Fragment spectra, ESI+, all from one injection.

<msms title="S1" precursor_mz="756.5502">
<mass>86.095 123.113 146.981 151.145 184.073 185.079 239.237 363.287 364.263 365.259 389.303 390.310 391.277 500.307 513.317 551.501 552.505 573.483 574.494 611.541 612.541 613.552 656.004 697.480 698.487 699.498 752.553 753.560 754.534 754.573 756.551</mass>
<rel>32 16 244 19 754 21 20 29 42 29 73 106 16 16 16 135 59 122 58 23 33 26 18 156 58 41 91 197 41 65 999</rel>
<assignment>"C5H12N+" "" "C2H5NaO4P+" "" "" "" "" "" "C25H34NO+" "" "" "" "" "" "" "" "" "" "" "" "" "" "" "C37H71NaO8P+" "" "" "" "" "" "" "precursor"</assignment>
</msms>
Best ion formula, uncertain: C40H80NNaO8P+. tR 10.5 min.

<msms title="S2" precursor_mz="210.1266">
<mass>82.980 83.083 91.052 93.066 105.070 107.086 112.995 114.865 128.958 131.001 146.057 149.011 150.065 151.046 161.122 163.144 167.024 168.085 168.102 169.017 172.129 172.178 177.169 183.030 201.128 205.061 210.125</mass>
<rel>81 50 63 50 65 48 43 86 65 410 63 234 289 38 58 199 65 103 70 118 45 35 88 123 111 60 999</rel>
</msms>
Fragments with one fitting formula: 107.086 C8H11+, 105.070 C8H9+. tR 10.2 min.

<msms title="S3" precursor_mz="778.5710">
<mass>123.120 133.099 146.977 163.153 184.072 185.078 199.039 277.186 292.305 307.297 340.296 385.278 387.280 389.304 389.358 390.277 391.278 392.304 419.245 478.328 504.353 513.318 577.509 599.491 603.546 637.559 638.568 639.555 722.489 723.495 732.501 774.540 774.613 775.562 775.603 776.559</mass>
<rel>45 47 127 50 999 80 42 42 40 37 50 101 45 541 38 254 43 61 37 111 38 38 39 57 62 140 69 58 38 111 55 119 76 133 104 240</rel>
<assignment>"" "" "" "" "C5H15NO4P+" "" "C12H7O3+" "" "" "" "C24H38N+" "" "" "C25H41O3+" "" "" "" "" "" "C24H49NO6P+" "" "" "" "" "" "" "" "" "" "" "" "" "" "" "" ""</assignment>
</msms>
Best ion formula, uncertain: C45H81NO7P+. tR 10.7 min.

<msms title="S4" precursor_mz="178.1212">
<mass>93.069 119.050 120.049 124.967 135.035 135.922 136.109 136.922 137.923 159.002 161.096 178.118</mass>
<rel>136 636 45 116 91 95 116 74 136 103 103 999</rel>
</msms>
Ranked ion formulas (unconfirmed): C11H16NO+, score 0.51. The first would be C11H15NO as [M+H]+. If C11H16NO+: fragments: 161.096 C11H13O+, 119.050 C8H7O+, 93.069 C7H9+. tR 10.1 min.

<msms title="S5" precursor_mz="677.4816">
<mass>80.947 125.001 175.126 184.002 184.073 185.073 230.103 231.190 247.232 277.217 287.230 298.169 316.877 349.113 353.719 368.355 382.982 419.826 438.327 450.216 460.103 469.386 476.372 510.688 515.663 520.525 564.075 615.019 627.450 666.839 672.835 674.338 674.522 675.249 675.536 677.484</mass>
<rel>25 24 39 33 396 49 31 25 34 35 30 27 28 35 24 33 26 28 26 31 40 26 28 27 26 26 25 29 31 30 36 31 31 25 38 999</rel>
<assignment>"" "" "" "" "" "" "" "" "" "" "C15H31N2O3+" "" "" "" "" "" "" "" "" "" "" "" "" "" "" "" "" "" "" "" "" "" "" "" "" "precursor"</assignment>
</msms>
Best ion formula, uncertain: C35H70N2O8P+. This scan alone may not settle the call. tR 10.2 min.

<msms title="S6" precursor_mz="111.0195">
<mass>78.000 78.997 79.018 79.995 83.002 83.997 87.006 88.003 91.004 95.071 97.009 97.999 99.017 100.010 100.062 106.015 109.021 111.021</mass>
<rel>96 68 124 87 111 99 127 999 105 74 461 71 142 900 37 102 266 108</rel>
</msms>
Not annotated. tR 10.7 min.

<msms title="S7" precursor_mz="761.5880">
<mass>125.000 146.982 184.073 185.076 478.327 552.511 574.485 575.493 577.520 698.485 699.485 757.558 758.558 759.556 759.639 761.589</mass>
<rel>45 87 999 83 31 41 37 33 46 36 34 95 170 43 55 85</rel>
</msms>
Tentatively the lipid PC 34:1 (C42H82NO8P, [M+H]+). The selected precursor is its M+1 isotope peak. tR 10.7 min.

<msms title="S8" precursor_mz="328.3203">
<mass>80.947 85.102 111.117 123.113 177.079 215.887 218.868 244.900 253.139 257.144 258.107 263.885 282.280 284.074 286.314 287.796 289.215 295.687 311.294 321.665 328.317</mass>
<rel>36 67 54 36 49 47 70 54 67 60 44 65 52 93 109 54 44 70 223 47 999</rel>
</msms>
The ion is C20H42NO2+. tR 10.6 min.

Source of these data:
Organism: Mus musculus
MS platform: maXis
Health: autism spectrum disorder model
Study: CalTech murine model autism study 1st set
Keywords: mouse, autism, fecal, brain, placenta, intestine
